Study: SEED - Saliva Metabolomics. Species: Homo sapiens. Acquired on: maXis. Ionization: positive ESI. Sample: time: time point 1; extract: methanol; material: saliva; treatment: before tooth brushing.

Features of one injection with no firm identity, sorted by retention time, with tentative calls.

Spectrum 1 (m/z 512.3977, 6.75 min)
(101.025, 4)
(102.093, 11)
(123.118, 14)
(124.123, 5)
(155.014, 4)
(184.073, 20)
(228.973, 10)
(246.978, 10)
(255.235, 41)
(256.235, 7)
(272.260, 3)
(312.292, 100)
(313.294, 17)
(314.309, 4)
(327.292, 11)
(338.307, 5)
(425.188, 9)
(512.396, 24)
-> C29H54NO6+; most likely C29H53NO6 as [M+H]+. No structure assigned. This scan alone may not settle the call.
Peaks:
- 512.396 = C29H54NO6+ precursor
- 338.307 = C21H40NO2+
- 327.292 = C20H39O3+
- 314.309 = C19H40NO2+
- 312.292 = C19H38NO2+
- 255.235 = C16H31O2+
- 123.118 = C9H15+
- 102.093 = C5H12NO+
Chance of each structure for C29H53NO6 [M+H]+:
- CCCCCCCCCCCCCC(=O)OCCN1C(C)(C)CC(OC(=O)CCC(=O)O)CC1(C)C (in silico), p=0.11
- not listed, p=0.89

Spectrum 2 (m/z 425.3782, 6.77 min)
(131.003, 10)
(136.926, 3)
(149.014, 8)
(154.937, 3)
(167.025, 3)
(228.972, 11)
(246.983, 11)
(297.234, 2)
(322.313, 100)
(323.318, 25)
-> Tentative formulas, best first: C25H49N2O3+ 0.13.

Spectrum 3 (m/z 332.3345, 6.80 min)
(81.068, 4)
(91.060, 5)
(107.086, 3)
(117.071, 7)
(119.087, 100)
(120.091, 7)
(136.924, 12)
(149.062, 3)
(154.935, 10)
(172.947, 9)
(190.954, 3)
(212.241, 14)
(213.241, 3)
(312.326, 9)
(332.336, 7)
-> [M]+ of C23H42N; probably Benzyl-dimethyl-tetradecylammonium, CCCCCCCCCCCCCC[N+](C)(C)Cc1ccccc1 or a near isomer. Likely class: Benzene and substituted derivatives. This scan alone may not settle the call.
Peaks:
- 332.336 = C23H42N+ precursor
- 119.087 = C9H11+
- 117.071 = C9H9+
Chance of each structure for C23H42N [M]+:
- Benzyl-dimethyl-tetradecylammonium, CCCCCCCCCCCCCC[N+](C)(C)Cc1ccccc1, p=0.90
- not listed, p=0.10

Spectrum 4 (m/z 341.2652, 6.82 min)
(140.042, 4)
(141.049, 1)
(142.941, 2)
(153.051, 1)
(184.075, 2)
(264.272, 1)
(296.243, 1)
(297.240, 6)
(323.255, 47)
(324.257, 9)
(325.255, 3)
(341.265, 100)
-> Ion formula probably C19H37N2OS+.
Peaks:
- 341.265 = C19H37N2OS+ precursor
- 323.255 = C19H35N2S+ (H2O lost)
- 297.240 = C17H33N2S+ (C2H4O lost)

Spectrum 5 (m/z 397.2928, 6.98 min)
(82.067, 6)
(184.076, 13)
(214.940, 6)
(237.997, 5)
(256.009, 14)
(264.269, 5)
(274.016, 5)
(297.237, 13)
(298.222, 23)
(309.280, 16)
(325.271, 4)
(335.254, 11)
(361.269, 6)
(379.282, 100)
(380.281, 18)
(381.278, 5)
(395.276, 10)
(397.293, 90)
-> Mass differences fit H2O to 379.282. Fragments with one fitting formula: 82.067 C5H8N+.

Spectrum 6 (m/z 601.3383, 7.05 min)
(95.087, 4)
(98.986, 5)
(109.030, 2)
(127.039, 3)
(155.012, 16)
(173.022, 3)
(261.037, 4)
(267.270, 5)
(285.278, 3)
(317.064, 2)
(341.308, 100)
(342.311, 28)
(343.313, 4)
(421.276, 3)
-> Probably LPI 18:0, C27H53O12P, as [M+H]+.
Peaks:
- 341.308 = C21H41O3+
- 267.270 = C18H35O+
- 155.012 = C3H8O5P+
- 98.986 = H4O4P+

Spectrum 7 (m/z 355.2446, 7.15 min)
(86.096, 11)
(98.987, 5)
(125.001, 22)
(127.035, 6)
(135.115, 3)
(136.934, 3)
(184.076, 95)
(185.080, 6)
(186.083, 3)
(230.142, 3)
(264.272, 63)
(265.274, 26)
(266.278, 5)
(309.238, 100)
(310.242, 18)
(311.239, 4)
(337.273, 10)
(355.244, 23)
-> Tentative formulas, best first: C19H35N2O2S+ 0.22. Mass differences fit CH2O2 to 309.238. Fragments with one fitting formula: 86.096 C5H12N+.

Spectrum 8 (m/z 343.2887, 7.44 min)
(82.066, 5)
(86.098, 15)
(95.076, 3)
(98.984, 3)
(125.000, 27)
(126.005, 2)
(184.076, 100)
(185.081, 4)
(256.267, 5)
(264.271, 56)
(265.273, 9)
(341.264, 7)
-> Tentative formulas, best first: C21H35N4+ 0.31. Fragments with one fitting formula: 86.098 C5H12N+, 82.066 C5H8N+.

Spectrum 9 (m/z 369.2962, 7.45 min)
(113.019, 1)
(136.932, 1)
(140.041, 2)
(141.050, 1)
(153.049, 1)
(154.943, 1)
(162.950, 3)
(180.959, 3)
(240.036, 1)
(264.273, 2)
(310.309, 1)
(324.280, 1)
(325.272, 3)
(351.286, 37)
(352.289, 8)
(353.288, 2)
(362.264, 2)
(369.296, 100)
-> Tentative formulas, best first: C21H41N2OS+ 0.22. Mass differences fit H2O to 351.286.

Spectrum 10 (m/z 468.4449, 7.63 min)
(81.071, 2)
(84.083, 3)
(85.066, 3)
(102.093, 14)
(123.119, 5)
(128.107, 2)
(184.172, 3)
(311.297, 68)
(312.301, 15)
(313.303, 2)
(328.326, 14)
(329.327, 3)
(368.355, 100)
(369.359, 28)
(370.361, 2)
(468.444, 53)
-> [M+H]+ of C29H57NO3; a weak lead is CCCCCCCCCCCCCCCCCC(=O)OCCN1C(C)(C)CC(O)CC1(C)C or something close to it. Likely class: Fatty Acyls.
Peaks:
- 468.444 = C29H58NO3+ precursor
- 368.355 = C23H46NO2+
- 328.326 = C20H42NO2+
- 311.297 = C20H39O2+
- 123.119 = C9H15+
- 102.093 = C5H12NO+
Chance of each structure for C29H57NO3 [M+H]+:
- CCCCCCCCCCCCCCCCCC(=O)OCCN1C(C)(C)CC(O)CC1(C)C, p=0.63
- not listed, p=0.37

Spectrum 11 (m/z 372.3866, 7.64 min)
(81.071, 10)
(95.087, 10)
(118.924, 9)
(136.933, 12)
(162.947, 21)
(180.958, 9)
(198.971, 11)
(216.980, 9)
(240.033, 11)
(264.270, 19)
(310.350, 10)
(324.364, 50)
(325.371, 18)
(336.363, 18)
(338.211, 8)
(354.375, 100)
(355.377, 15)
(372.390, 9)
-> Tentative formulas, best first: C23H50NO2+ 0.89. The first would be C23H49NO2 as [M+H]+. Assuming C23H50NO2+: main product ions: 354.375 C23H48NO+, 336.363 C23H46N+, 324.364 C22H46N+, 310.350 C21H44N+, 95.087 C7H11+, 81.071 C6H9+. Mass differences fit H2O to 354.375.

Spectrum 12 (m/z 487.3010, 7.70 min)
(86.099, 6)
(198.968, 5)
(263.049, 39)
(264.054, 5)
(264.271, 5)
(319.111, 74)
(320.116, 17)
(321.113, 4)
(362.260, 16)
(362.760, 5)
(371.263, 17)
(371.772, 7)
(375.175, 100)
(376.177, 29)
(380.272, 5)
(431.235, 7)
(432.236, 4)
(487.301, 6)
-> Tentatively CC(C)(C)c1cc2c(c(C(C)(C)C)c1)OP(=O)(O)Oc1c(cc(C(C)(C)C)cc1C(C)(C)C)C2 (C29H43O4P, [M+H]+).
Peaks:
- 487.301 = C29H44O4P+ precursor
- 431.235 = C25H36O4P+ (C4H8 lost)
- 375.175 = C21H28O4P+
- 319.111 = C17H20O4P+
- 263.049 = C13H12O4P+
Chance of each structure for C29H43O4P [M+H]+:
- CC(C)(C)c1cc2c(c(C(C)(C)C)c1)OP(=O)(O)Oc1c(cc(C(C)(C)C)cc1C(C)(C)C)C2, p=0.55
- not listed, p=0.45

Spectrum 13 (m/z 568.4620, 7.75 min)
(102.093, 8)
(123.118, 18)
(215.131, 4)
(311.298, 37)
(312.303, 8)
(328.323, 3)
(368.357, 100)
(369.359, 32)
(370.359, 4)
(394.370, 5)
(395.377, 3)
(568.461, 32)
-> C33H62NO6+; most likely C33H61NO6 as [M+H]+. No structure assigned.
Peaks:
- 568.461 = C33H62NO6+ precursor
- 394.370 = C25H48NO2+
- 368.357 = C23H46NO2+
- 311.298 = C20H39O2+
- 123.118 = C9H15+
- 102.093 = C5H12NO+
Chance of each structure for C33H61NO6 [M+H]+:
- CCCCCCCCCCCCCCCCCC(=O)OCCN1C(C)(C)CC(OC(=O)CCC(=O)O)CC1(C)C (in silico), p=0.22
- not listed, p=0.78

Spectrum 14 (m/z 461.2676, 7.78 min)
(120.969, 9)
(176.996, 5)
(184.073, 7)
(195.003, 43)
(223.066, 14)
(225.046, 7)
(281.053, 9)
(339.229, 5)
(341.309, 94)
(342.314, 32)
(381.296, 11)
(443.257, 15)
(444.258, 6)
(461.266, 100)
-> The ion is C21H43NaO7P+.

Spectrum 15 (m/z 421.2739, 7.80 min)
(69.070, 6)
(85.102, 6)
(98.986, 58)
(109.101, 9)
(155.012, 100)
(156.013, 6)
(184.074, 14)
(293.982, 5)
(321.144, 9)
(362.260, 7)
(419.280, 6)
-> C21H42O6P+; most likely C21H41O6P as [M+H]+. No structure assigned.
Peaks:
- 155.012 = C3H8O5P+
- 109.101 = C8H13+
- 98.986 = H4O4P+
- 85.102 = C6H13+
- 69.070 = C5H9+

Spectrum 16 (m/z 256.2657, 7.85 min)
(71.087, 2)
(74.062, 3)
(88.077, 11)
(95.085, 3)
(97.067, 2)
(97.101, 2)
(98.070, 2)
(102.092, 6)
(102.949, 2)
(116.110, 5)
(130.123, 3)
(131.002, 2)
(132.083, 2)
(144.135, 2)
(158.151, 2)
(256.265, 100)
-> C16H34NO+; most likely C16H33NO as [M+H]+. No structure assigned. This scan alone may not settle the call.
Peaks:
- 256.265 = C16H34NO+ precursor
- 130.123 = C7H16NO+
- 102.092 = C5H12NO+
- 97.101 = C7H13+
- 95.085 = C7H11+
- 88.077 = C4H10NO+
Chance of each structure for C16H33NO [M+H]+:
- Palmitamide, CCCCCCCCCCCCCCCC(N)=O, p=0.22
- not listed, p=0.78

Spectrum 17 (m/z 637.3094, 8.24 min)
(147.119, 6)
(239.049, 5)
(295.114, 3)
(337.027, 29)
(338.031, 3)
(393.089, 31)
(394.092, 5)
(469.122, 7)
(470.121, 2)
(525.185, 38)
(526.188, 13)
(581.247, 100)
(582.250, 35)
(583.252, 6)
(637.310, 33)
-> Ion formula probably C33H51O8P2+.
Peaks:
- 637.310 = C33H51O8P2+ precursor
- 581.247 = C29H43O8P2+ (C4H8 lost)
- 525.185 = C25H35O8P2+
- 469.122 = C21H27O8P2+
- 393.089 = C15H23O8P2+
- 147.119 = C11H15+
Chance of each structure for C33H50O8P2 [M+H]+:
- CC(C)(C)c1ccc(OP2(=O)OCC3(CO2)COP(=O)(Oc2ccc(C(C)(C)C)cc2C(C)(C)C)OC3)c(C(C)(C)C)c1, p=0.47
- not listed, p=0.53

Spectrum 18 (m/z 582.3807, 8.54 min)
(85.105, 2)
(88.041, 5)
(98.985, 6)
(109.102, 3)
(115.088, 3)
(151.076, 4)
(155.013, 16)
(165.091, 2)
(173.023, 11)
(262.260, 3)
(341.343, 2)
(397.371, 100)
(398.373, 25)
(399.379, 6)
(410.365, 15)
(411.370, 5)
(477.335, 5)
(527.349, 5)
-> Tentatively the lipid LPS 22:0 (C28H56NO9P, [M+H]+).
Peaks:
- 477.335 = C25H50O6P+
- 410.365 = C25H48NO3+
- 397.371 = C25H49O3+
- 173.023 = C3H10O6P+
- 151.076 = C9H11O2+
- 98.985 = H4O4P+
- 88.041 = C3H6NO2+

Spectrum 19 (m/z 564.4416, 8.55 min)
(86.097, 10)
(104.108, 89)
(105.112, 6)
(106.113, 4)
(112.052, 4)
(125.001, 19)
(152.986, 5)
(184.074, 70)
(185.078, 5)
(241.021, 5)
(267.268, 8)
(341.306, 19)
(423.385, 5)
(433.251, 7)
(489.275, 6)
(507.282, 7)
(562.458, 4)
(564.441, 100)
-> Tentatively the lipid LPC O-22:1 (C30H62NO6P, [M+H]+).
Peaks:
- 564.441 = C30H63NO6P+ precursor
- 423.385 = C27H51O3+
- 341.306 = C21H41O3+
- 267.268 = C18H35O+
- 184.074 = C5H15NO4P+
- 125.001 = C2H6O4P+
- 104.108 = C5H14NO+
- 86.097 = C5H12N+

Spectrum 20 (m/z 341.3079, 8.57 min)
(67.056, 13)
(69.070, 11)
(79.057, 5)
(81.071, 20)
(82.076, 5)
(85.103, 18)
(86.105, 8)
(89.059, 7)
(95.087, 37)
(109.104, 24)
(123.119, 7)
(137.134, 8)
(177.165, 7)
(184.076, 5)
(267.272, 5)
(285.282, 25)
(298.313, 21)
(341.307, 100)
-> Ion formula probably C21H41O3+.
Peaks:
- 341.307 = C21H41O3+ precursor
- 285.282 = C18H37O2+ (C3H4O lost)
- 267.272 = C18H35O+ (C3H6O2 lost)
- 177.165 = C13H21+
- 137.134 = C10H17+
- 123.119 = C9H15+
- 95.087 = C7H11+
- 85.103 = C6H13+
- 81.071 = C6H9+
- 69.070 = C5H9+

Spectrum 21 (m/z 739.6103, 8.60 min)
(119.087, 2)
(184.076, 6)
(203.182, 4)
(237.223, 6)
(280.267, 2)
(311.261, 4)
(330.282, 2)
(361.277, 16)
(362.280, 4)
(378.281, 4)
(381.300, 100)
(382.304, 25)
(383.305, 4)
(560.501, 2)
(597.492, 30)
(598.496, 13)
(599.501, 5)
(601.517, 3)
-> Ion formula probably C42H84NaO8+. This scan alone may not settle the call.
Peaks:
- 361.277 = C23H37O3+
- 311.261 = C19H35O3+
- 237.223 = C16H29O+

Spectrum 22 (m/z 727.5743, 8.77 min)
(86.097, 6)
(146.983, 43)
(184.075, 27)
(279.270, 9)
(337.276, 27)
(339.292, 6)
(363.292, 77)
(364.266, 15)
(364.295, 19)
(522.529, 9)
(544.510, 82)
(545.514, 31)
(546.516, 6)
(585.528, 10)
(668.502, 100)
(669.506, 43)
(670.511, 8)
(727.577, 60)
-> C39H81N2NaO6P+; most likely C39H81N2O6P as [M+Na]+. No structure assigned. This scan alone may not settle the call.
Peaks:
- 727.577 = C39H81N2NaO6P+ precursor
- 668.502 = C36H72NNaO6P+ (C3H9N lost)
- 522.529 = C34H68NO2+
- 146.983 = C2H5NaO4P+
- 86.097 = C5H12N+

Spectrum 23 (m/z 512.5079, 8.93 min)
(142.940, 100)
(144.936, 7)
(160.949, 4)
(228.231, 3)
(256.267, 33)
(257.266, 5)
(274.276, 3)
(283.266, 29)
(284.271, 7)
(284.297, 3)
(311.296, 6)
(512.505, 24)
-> The ion is C32H66NO3+. This scan alone may not settle the call. Much of the strong signal is not assigned to this ion.

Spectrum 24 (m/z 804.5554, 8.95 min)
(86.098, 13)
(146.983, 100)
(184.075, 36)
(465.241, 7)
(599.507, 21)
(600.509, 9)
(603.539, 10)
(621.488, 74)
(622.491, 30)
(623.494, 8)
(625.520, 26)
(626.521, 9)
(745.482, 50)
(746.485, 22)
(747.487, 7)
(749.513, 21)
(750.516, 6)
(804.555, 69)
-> C44H80NNaO8P+; most likely C44H80NO8P as [M+Na]+. No structure assigned. Likely class: Glycerophospholipids.
Peaks:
- 745.482 = C41H71NaO8P+ (C3H9N lost)
- 146.983 = C2H5NaO4P+
- 86.098 = C5H12N+

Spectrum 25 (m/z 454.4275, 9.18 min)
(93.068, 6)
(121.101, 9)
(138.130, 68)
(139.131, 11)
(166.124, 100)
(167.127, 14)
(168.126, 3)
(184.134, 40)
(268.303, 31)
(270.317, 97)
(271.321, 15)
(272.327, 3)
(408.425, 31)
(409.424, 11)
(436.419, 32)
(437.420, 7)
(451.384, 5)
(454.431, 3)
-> [M+H]+ of C28H55NO3; a weak lead is 10-(octadecylamino)-10-oxodecanoic acid, CCCCCCCCCCCCCCCCCCNC(=O)CCCCCCCCC(=O)O or something close to it. Likely class: Fatty Acyls.
Peaks:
- 454.431 = C28H56NO3+ precursor
- 436.419 = C28H54NO2+ (H2O lost)
- 408.425 = C27H54NO+ (CH2O2 lost)
- 270.317 = C18H40N+
- 268.303 = C18H38N+
- 184.134 = C10H18NO2+
- 166.124 = C10H16NO+
- 138.130 = C9H16N+
- 121.101 = C9H13+
Chance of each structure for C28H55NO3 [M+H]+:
- 10-(octadecylamino)-10-oxodecanoic acid, CCCCCCCCCCCCCCCCCCNC(=O)CCCCCCCCC(=O)O, p=0.69
- not listed, p=0.31
